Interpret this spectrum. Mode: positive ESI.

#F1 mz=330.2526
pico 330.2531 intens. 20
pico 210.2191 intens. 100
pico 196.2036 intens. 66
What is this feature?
Formula candidates: C18H37NO2P+, score 0.11. It comes off at 8.8 min.

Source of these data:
Listed for the study as a whole: Synechococcus, environmental samples
Instrument: Orbitrap Fusion
Preparation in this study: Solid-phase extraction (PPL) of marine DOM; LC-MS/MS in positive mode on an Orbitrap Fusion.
Method: positive mode MS2, Orbitrap Fusion
Material: algal extract diluted in marine DOM
Study: DOM Interlab-LCMS 2021 - lab20
